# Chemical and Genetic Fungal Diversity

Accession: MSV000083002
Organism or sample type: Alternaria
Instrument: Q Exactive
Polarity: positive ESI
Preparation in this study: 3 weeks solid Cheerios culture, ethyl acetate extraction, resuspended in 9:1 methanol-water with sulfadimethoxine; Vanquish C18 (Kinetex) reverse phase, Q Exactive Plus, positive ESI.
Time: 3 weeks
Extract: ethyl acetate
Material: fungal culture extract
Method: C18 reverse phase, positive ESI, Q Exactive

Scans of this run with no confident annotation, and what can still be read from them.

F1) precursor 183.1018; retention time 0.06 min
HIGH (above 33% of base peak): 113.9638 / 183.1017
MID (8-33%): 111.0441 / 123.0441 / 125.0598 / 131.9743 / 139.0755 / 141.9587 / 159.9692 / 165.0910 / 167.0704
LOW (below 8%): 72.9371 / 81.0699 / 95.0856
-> Likely formula C10H14O3 ([M+H]+, ion C10H15O3+).
Candidates for C10H14O3 [M+H]+, with the chance of each: Ramulosin, CC1CC2CCCC(O)=C2C(=O)O1 0.10; not listed 0.90
Fragment ions: 183.1017: C10H15O3+ (precursor); 167.0704: C9H11O3+; 165.0910: C10H13O2+; 139.0755: C8H11O2+; 125.0598: C7H9O2+; 123.0441: C7H7O2+; 111.0441: C6H7O2+; 95.0856: C7H11+; 81.0699: C6H9+

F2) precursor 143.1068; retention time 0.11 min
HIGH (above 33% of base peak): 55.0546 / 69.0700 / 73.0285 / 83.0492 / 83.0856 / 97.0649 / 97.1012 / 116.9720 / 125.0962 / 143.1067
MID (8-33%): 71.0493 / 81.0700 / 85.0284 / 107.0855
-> Losses from the precursor: H2O to 125.0962, CH2O2 to 97.1012, C2H6O to 97.0649, C2H4O2 to 83.0856. Fragments with one fitting formula: 125.0962 C8H13O+, 97.1012 C7H13+, 97.0649 C6H9O+, 85.0284 C4H5O2+, 83.0856 C6H11+, 83.0492 C5H7O+, 81.0700 C6H9+, 73.0285 C3H5O2+, 71.0493 C4H7O+, 69.0700 C5H9+, 55.0546 C4H7+.

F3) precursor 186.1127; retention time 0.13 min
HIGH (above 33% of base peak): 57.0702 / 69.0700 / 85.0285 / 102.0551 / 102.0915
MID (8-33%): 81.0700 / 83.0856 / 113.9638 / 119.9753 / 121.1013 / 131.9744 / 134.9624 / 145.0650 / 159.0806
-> Likely formula C9H15NO3 ([M+H]+, ion C9H16NO3+).
Candidates for C9H15NO3 [M+H]+, with the chance of each: 2-methyl-N-(3-oxobutanoyl)butanamide, CCC(C)C(=O)NC(=O)CC(C)=O 0.04; N-(3-oxobutanoyl)pentanamide, CCCCC(=O)NC(=O)CC(C)=O 0.03; CC(=O)CC(=O)NC(=O)CC(C)C (in silico) 0.03; not listed 0.90
Fragment ions: 102.0915: C5H12NO+; 102.0551: C4H8NO2+; 85.0285: C4H5O2+; 83.0856: C6H11+; 81.0700: C6H9+; 69.0700: C5H9+; 57.0702: C4H9+

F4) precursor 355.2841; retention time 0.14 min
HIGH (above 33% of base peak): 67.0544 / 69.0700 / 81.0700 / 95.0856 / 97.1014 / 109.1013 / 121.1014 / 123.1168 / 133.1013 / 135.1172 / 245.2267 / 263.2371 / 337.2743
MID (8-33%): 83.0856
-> Likely formula C21H38O4 ([M+H]+, ion C21H39O4+).
Fragment ions: 337.2743: C21H37O3+; 263.2371: C18H31O+; 245.2267: C18H29+; 135.1172: C10H15+; 133.1013: C10H13+; 123.1168: C9H15+; 121.1014: C9H13+; 109.1013: C8H13+; 97.1014: C7H13+; 95.0856: C7H11+; 83.0856: C6H11+; 81.0700: C6H9+; 69.0700: C5H9+; 67.0544: C5H7+

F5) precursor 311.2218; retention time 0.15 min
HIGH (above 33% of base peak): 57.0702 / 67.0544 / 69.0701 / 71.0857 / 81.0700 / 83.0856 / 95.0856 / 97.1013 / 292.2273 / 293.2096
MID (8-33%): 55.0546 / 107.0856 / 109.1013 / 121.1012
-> Composition C18H31O4+; not identified further.
Fragment ions: 121.1012: C9H13+; 109.1013: C8H13+; 107.0856: C8H11+; 97.1013: C7H13+; 95.0856: C7H11+; 83.0856: C6H11+; 81.0700: C6H9+; 71.0857: C5H11+; 69.0701: C5H9+; 67.0544: C5H7+; 57.0702: C4H9+; 55.0546: C4H7+

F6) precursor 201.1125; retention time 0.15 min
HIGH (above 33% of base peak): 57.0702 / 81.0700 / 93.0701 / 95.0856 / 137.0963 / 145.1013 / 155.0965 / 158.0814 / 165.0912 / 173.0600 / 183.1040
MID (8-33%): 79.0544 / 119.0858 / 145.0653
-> Likely formula C10H16O4 ([M+H]+, ion C10H17O4+).
Fragment ions: 165.0912: C10H13O2+; 137.0963: C9H13O+; 119.0858: C9H11+; 95.0856: C7H11+; 93.0701: C7H9+; 81.0700: C6H9+; 79.0544: C6H7+; 57.0702: C4H9+

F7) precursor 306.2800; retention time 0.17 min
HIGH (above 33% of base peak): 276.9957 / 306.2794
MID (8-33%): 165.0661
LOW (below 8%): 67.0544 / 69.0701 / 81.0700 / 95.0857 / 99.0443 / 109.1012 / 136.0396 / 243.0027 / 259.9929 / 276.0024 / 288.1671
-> Best ion formula, uncertain: C20H36NO+.

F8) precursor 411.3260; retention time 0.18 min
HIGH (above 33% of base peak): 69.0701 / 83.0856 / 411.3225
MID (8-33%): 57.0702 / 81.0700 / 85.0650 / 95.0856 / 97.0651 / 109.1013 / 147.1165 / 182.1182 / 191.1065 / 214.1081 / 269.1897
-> Fragments with one fitting formula: 147.1165 C11H15+, 109.1013 C8H13+, 97.0651 C6H9O+, 95.0856 C7H11+, 85.0650 C5H9O+, 83.0856 C6H11+, 81.0700 C6H9+, 69.0701 C5H9+, 57.0702 C4H9+.

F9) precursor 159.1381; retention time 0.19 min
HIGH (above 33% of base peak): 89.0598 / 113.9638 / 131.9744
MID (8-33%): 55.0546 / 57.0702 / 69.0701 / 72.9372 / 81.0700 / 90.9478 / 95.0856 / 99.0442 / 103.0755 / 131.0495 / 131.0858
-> Likely formula C9H18O2 ([M+H]+, ion C9H19O2+).

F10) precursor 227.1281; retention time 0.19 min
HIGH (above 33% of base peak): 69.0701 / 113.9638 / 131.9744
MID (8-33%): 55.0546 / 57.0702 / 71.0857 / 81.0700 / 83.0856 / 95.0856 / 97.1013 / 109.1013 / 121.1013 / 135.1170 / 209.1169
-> Likely formula C12H18O4 ([M+H]+, ion C12H19O4+).
Fragment ions: 209.1169: C12H17O3+; 135.1170: C10H15+; 121.1013: C9H13+; 109.1013: C8H13+; 97.1013: C7H13+; 95.0856: C7H11+; 83.0856: C6H11+; 81.0700: C6H9+; 71.0857: C5H11+; 69.0701: C5H9+; 57.0702: C4H9+; 55.0546: C4H7+

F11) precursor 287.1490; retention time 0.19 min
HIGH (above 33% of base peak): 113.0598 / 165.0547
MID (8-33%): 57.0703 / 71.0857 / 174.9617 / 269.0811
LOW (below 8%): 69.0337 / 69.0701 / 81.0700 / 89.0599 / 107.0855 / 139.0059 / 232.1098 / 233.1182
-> [M+H]+ of C14H22O6; best candidate, uncertain: C=C(C)C(=O)OCCOCCOCCOC(=O)C(=C)C.
Candidates for C14H22O6 [M+H]+, with the chance of each: C=C(C)C(=O)OCCOCCOCCOC(=O)C(=C)C 0.56; not listed 0.44
Fragment ions: 233.1182: C14H17O3+; 113.0598: C6H9O2+; 107.0855: C8H11+; 89.0599: C4H9O2+; 81.0700: C6H9+; 71.0857: C5H11+; 69.0701: C5H9+; 69.0337: C4H5O+; 57.0703: C4H9+

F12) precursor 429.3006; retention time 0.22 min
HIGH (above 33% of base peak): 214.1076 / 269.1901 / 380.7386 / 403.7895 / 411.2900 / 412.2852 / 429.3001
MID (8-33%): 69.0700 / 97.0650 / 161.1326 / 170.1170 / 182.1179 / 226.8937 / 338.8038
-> Composition C27H41O4+; not identified further. A better scan would help confirm this. Some main peaks are unassigned, so the spectrum may be mixed.

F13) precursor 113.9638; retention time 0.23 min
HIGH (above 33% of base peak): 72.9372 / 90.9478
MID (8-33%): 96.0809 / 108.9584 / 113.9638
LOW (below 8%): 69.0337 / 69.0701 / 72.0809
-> Likely iron adduct ion: FeC2H4NO+. A better scan would help confirm this.

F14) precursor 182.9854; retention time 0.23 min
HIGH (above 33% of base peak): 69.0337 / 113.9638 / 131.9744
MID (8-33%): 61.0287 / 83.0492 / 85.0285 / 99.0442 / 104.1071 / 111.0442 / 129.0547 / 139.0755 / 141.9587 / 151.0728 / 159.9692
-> Likely iron adduct ion: FeC5H7N2O2+. A better scan would help confirm this.

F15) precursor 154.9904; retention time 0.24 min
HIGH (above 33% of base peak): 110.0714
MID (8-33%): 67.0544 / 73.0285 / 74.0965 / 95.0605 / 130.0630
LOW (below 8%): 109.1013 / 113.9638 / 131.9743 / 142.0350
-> Likely inorganic or metal-containing ion. A better scan would help confirm this.

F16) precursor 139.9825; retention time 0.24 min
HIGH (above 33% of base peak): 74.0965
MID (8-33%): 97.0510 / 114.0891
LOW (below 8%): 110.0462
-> Likely inorganic or metal-containing ion. A better scan would help confirm this.

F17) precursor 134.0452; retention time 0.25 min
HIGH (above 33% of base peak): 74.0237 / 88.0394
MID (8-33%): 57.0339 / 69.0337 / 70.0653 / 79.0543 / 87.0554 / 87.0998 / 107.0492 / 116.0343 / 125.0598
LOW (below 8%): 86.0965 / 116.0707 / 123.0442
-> [M+H]+ of C4H7NO4; a weak lead is Aspartic acid, NC(CC(=O)O)C(=O)O or something close to it. Likely class: Carboxylic acids and derivatives.
Candidates for C4H7NO4 [M+H]+, with the chance of each: Aspartic acid, NC(CC(=O)O)C(=O)O 0.39; 2-acetyloxy-2-aminoacetic acid, CC(=O)OC(N)C(=O)O 0.03; not listed 0.58
Fragment ions: 116.0343: C4H6NO3+; 88.0394: C3H6NO2+; 74.0237: C2H4NO2+; 57.0339: C3H5O+

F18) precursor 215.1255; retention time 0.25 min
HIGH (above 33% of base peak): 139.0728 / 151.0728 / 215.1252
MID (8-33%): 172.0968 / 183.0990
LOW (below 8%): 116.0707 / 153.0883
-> [M+H]+ of C7H14N6O2; best candidate, uncertain: 2-N,4-N-bis(methoxymethyl)-1,3,5-triazine-2,4,6-triamine, COCNc1nc(N)nc(NCOC)n1.
Candidates for C7H14N6O2 [M+H]+, with the chance of each: 2-N,4-N-bis(methoxymethyl)-1,3,5-triazine-2,4,6-triamine, COCNc1nc(N)nc(NCOC)n1 0.67; 2-N,2-N-bis(methoxymethyl)-1,3,5-triazine-2,4,6-triamine, COCN(COC)c1nc(N)nc(N)n1 0.10; not listed 0.23
Fragment ions: 215.1252: C7H15N6O2+ (precursor); 183.0990: C6H11N6O+

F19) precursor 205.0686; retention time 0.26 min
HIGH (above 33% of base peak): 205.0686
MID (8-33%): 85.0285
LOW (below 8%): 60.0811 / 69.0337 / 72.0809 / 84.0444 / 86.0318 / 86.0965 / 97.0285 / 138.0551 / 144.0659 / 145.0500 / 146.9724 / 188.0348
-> Likely Mannitol, OCC(O)C(O)C(O)C(O)CO or a close isomer (C6H14O6, [M+Na]+). Likely class: Organooxygen compounds.
Candidates for C6H14O6 [M+Na]+, with the chance of each: Mannitol, OCC(O)C(O)C(O)C(O)CO 0.88; not listed 0.12
Fragment ions: 205.0686: C6H14NaO6+ (precursor); 145.0500: C6H9O4+; 97.0285: C5H5O2+; 85.0285: C4H5O2+; 69.0337: C4H5O+

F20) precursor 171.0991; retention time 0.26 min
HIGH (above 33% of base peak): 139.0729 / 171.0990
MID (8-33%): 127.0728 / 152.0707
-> Likely 2-N-(methoxymethyl)-1,3,5-triazine-2,4,6-triamine, COCNc1nc(N)nc(N)n1 (C5H10N6O, [M+H]+). Likely class: Triazines.
Candidates for C5H10N6O [M+H]+, with the chance of each: 2-N-(methoxymethyl)-1,3,5-triazine-2,4,6-triamine, COCNc1nc(N)nc(N)n1 0.73; not listed 0.27

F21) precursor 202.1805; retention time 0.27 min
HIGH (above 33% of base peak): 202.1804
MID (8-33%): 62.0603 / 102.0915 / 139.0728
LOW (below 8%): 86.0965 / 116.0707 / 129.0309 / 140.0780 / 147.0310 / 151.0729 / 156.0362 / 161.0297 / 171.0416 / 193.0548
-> [M+H]+ of C11H23NO2; a weak lead is 4-Hydroxy-1-(2-hydroxyethyl)-2,2,6,6-tetramethylpiperidine, CC1(C)CC(O)CC(C)(C)N1CCO or something close to it. A better scan would help confirm this.
Candidates for C11H23NO2 [M+H]+, with the chance of each: 4-Hydroxy-1-(2-hydroxyethyl)-2,2,6,6-tetramethylpiperidine, CC1(C)CC(O)CC(C)(C)N1CCO 0.39; not listed 0.61
Fragment ions: 202.1804: C11H24NO2+ (precursor); 116.0707: C5H10NO2+; 102.0915: C5H12NO+; 86.0965: C5H12N+; 62.0603: C2H8NO+

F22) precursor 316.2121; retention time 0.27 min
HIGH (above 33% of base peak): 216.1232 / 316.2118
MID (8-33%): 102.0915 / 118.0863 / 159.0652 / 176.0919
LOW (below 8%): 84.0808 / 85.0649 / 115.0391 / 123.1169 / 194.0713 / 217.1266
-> [M+H]+ of C16H29NO5; best candidate, uncertain: COC(=O)CCC(=O)OCCN1C(C)(C)CC(O)CC1(C)C.
Candidates for C16H29NO5 [M+H]+, with the chance of each: COC(=O)CCC(=O)OCCN1C(C)(C)CC(O)CC1(C)C 0.64; C=C(CC(=O)OC)OOCCN1C(C)(C)CC(O)CC1(C)C 0.06; COC(=O)CCC(=O)OCCN1C(C)(C)CCC(O)C1(C)C 0.03; not listed 0.27
Fragment ions: 316.2118: C16H30NO5+ (precursor); 216.1232: C10H18NO4+; 176.0919: C7H14NO4+; 159.0652: C7H11O4+; 123.1169: C9H15+; 118.0863: C5H12NO2+; 115.0391: C5H7O3+; 102.0915: C5H12NO+; 85.0649: C5H9O+; 84.0808: C5H10N+

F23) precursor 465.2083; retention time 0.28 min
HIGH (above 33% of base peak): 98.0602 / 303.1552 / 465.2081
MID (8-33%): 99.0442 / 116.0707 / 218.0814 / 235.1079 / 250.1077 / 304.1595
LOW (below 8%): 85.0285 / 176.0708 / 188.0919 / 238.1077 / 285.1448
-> [M+H]+ of C19H32N2O11; a weak lead is COC1=C(NC(CCC(N)=O)COC2OC(CO)C(O)C(O)C2O)CC(O)(CO)CC1=O or something close to it.
Candidates for C19H32N2O11 [M+H]+, with the chance of each: COC1=C(NC(CCC(N)=O)COC2OC(CO)C(O)C(O)C2O)CC(O)(CO)CC1=O 0.26; COC1=C(NC(CCC(N)=O)COC2C(CO)OC(O)C(O)C2O)CC(O)(CO)CC1=O 0.13; not listed 0.61
Fragment ions: 465.2081: C19H33N2O11+ (precursor); 303.1552: C13H23N2O6+; 285.1448: C13H21N2O5+; 250.1077: C13H16NO4+; 238.1077: C12H16NO4+; 235.1079: C12H15N2O3+; 218.0814: C12H12NO3+; 188.0919: C8H14NO4+; 176.0708: C10H10NO2+; 116.0707: C5H10NO2+; 99.0442: C5H7O2+; 98.0602: C5H8NO+; 85.0285: C4H5O2+

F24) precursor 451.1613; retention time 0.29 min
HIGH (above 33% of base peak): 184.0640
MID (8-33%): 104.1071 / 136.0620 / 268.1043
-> Fragments with one fitting formula: 136.0620 C5H6N5+, 104.1071 C5H14NO+. Possible markers: 136.0620 (protonated adenine).

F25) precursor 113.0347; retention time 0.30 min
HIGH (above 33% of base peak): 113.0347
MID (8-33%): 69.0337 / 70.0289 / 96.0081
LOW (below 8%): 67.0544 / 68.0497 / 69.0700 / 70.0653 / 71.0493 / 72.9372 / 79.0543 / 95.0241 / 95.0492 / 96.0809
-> Likely Uracil, O=c1cc[nH]c(=O)[nH]1 (C4H4N2O2, [M+H]+).
Candidates for C4H4N2O2 [M+H]+, with the chance of each: Uracil, O=c1cc[nH]c(=O)[nH]1 0.78; not listed 0.22
Fragment ions: 113.0347: C4H5N2O2+ (precursor); 96.0081: C4H2NO2+; 95.0241: C4H3N2O+; 70.0289: C3H4NO+

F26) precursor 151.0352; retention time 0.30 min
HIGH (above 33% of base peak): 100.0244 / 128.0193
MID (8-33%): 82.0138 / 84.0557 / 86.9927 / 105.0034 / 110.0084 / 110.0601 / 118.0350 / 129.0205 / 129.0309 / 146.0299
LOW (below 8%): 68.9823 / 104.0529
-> Likely magnesium adduct ion: MgC5H7N2O2+. A better scan would help confirm this.

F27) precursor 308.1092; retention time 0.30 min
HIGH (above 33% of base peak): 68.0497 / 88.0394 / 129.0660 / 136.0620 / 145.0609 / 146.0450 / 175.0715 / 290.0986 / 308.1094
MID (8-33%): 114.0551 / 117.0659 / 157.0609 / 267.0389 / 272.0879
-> [M+H]+ of C10H17N3O8; best candidate, uncertain: Aspergillomarasmine A, NC(CNC(CNC(CC(=O)O)C(=O)O)C(=O)O)C(=O)O.
Candidates for C10H17N3O8 [M+H]+, with the chance of each: Aspergillomarasmine A, NC(CNC(CNC(CC(=O)O)C(=O)O)C(=O)O)C(=O)O 0.59; not listed 0.41
Fragment ions: 308.1094: C10H18N3O8+ (precursor); 290.0986: C10H16N3O7+; 272.0879: C10H14N3O6+; 175.0715: C6H11N2O4+; 157.0609: C6H9N2O3+; 146.0450: C5H8NO4+; 145.0609: C5H9N2O3+; 129.0660: C5H9N2O2+; 117.0659: C4H9N2O2+; 114.0551: C5H8NO2+; 88.0394: C3H6NO2+; 68.0497: C4H6N+

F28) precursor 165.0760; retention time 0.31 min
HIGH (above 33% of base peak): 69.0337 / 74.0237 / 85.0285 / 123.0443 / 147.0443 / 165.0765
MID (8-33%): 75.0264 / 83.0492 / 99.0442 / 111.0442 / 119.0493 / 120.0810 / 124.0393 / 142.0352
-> Losses from the precursor: 3 H2O to 111.0442. Fragments with one fitting formula: 99.0442 C5H7O2+.

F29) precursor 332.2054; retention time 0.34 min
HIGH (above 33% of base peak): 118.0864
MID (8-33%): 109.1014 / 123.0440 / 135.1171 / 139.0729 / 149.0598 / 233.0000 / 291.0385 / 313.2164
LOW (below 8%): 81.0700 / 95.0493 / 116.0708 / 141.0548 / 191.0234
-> Best ion formula, uncertain: C16H30NO6+. A better scan would help confirm this.
Fragment ions: 149.0598: C9H9O2+; 141.0548: C7H9O3+; 135.1171: C10H15+; 123.0440: C7H7O2+; 109.1014: C8H13+; 95.0493: C6H7O+; 81.0700: C6H9+
